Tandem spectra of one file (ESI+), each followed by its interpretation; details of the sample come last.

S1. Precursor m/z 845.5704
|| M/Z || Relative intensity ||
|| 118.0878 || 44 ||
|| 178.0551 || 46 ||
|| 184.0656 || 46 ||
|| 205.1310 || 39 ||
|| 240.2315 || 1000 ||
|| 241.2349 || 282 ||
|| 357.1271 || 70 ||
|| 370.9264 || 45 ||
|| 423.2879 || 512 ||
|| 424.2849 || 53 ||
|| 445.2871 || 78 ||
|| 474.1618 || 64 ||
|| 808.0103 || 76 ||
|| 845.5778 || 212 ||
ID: Ion formula probably C40H85N4O10S2+. Confidence 0.84. It comes off at 282 s.
Peak formulas, by exact mass: 845.5778 precursor; 240.2315 C15H30NO+

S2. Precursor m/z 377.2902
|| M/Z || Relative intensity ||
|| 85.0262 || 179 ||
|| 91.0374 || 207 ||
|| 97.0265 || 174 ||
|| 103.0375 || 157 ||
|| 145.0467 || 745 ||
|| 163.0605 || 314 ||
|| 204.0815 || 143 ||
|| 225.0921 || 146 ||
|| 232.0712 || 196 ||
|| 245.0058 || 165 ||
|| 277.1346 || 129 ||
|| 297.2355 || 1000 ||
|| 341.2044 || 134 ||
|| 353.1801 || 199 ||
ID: Ion formula probably C20H41O6+. Some main peaks are unassigned, so the spectrum may be mixed. It comes off at 354 s.

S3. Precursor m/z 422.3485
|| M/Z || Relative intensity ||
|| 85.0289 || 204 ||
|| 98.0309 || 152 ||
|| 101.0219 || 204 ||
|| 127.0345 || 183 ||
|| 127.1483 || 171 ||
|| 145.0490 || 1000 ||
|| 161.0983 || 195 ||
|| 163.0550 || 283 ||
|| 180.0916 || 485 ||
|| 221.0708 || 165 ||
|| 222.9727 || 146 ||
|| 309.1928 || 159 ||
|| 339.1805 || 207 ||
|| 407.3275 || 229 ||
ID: [M+NH4]+ of C22H44O6; a weak lead is 2-hexadecoxy-6-(hydroxymethyl)oxane-3,4,5-triol, CCCCCCCCCCCCCCCCOC1OC(CO)C(O)C(O)C1O or something close to it. It comes off at 390 s.

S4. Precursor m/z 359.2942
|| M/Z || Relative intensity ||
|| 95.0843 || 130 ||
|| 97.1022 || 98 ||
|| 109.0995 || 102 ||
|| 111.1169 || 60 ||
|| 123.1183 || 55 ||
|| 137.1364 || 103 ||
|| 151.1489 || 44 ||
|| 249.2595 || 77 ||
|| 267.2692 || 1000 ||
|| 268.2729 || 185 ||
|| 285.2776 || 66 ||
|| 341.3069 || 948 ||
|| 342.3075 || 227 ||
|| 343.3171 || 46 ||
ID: Ion formula probably C24H39O2+. Some main peaks are unassigned, so the spectrum may be mixed. It comes off at 464 s.

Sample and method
Organism or sample type: Homo sapiens
Acquired on: maXis
Study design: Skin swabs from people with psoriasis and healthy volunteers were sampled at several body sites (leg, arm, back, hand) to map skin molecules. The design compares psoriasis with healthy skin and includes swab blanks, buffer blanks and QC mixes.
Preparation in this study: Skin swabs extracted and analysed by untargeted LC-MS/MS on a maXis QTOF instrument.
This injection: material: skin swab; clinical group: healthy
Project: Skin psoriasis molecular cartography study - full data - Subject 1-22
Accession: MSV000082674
